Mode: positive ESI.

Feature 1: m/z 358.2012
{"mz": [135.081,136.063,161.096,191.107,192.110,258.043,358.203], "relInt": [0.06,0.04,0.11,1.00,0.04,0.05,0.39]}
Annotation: Low-mass fragments fit 135.081 C9H11O+. Retention time: 4.3 min.

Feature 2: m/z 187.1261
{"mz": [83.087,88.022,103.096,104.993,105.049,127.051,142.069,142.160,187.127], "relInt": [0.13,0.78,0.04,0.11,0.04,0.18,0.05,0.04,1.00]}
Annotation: Low-mass fragments fit 83.087 C6H11+. Retention time: 4.5 min.

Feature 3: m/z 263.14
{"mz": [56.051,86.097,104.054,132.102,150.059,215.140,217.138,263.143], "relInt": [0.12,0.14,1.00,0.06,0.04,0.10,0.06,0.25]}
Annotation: Low-mass fragments fit 86.097 C5H12N+. Retention time: 4.5 min.

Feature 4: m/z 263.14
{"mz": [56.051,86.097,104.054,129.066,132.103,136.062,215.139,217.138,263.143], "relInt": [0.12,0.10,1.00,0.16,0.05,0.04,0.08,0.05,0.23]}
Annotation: Low-mass fragments fit 129.066 C5H9N2O2+, 86.097 C5H12N+. Retention time: 4.3 min.

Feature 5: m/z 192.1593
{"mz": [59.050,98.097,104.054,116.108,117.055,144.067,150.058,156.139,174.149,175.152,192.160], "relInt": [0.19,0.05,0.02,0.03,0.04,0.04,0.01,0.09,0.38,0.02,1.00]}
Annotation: Low-mass fragments fit 116.108 C6H14NO+. Retention time: 4.3 min.

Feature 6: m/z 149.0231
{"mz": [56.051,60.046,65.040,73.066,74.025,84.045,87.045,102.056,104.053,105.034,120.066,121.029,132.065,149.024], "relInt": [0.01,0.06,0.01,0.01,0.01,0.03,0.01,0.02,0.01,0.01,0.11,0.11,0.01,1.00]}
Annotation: Low-mass fragments fit 102.056 C4H8NO2+, 87.045 C4H7O2+, 84.045 C4H6NO+, 74.025 C2H4NO2+, 65.040 C5H5+. Retention time: 4.4 min.

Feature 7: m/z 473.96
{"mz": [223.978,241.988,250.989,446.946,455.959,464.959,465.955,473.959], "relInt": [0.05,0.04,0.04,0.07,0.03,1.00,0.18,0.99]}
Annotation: Likely inorganic or metal-containing ion. Retention time: 4.4 min.

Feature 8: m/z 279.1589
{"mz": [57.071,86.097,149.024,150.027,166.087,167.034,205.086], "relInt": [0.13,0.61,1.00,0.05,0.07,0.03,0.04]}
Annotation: Low-mass fragments fit 86.097 C5H12N+. Retention time: 4.3 min.

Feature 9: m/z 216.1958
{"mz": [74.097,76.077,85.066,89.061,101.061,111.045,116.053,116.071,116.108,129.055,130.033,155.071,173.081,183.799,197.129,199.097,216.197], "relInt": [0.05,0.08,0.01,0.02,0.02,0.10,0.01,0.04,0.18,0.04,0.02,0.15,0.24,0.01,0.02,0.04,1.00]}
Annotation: Low-mass fragments fit 116.108 C6H14NO+, 116.071 C5H10NO2+, 101.061 C5H9O2+, 89.061 C4H9O2+, 76.077 C3H10NO+, 74.097 C4H12N+. Retention time: 4.4 min.

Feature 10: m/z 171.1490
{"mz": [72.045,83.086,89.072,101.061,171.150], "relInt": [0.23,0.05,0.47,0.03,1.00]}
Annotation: Low-mass fragments fit 89.072 C3H9N2O+, 83.086 C6H11+, 72.045 C3H6NO+. Retention time: 4.3 min.

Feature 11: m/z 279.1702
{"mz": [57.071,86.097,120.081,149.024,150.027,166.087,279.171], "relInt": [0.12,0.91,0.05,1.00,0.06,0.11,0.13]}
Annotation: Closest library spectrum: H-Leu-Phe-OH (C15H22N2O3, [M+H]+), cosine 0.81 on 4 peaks; too weak to name it. Low-mass fragments fit 86.097 C5H12N+. Retention time: 4.2 min.

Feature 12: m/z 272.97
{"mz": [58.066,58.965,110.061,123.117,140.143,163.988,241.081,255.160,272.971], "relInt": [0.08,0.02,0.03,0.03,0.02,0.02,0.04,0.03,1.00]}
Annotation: Unknown. Retention time: 4.2 min.

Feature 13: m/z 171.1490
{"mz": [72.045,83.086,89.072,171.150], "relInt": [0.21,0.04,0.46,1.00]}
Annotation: Low-mass fragments fit 89.072 C3H9N2O+, 83.086 C6H11+, 72.045 C3H6NO+. Retention time: 4.5 min.

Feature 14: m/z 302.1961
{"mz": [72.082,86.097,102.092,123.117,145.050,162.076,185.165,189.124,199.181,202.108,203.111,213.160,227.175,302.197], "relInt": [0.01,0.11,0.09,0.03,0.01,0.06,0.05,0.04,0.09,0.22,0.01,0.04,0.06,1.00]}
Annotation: Low-mass fragments fit 123.117 C9H15+, 102.092 C5H12NO+, 86.097 C5H12N+, 72.082 C4H10N+. Retention time: 4.3 min.

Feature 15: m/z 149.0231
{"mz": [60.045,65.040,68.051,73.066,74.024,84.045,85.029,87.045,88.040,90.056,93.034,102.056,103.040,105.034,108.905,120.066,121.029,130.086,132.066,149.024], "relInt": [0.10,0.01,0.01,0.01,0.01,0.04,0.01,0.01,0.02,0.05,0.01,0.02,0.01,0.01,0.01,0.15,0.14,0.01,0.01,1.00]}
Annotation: Low-mass fragments fit 102.056 C4H8NO2+, 93.034 C6H5O+, 88.040 C3H6NO2+, 85.029 C4H5O2+, 84.045 C4H6NO+, 74.024 C2H4NO2+. Retention time: 4.2 min.

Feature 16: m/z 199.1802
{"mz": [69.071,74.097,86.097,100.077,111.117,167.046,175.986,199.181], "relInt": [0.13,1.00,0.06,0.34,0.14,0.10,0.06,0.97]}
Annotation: Low-mass fragments fit 111.117 C8H15+, 100.077 C5H10NO+, 86.097 C5H12N+, 74.097 C4H12N+. Retention time: 4.2 min.

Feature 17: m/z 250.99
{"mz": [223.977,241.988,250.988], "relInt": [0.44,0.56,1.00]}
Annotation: Likely inorganic or metal-containing ion. Retention time: 4.3 min.

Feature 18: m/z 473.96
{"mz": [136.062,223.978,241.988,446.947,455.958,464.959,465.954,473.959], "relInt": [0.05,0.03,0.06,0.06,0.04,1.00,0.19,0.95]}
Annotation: Likely inorganic or metal-containing ion. Retention time: 4.3 min.

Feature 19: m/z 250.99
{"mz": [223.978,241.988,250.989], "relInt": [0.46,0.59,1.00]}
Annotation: Likely inorganic or metal-containing ion. Retention time: 4.4 min.

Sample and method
Organism: Avena barbata
Mass spectrometer: Q Exactive
Preparation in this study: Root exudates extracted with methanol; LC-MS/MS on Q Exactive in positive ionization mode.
Setting: hydroponic culture
Material: root exudate
Extract: methanol
Time: 9 weeks
Method: positive mode, MS/MS, Q Exactive
Title: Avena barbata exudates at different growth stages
Keywords: Plant exudates, LCMS, Avena
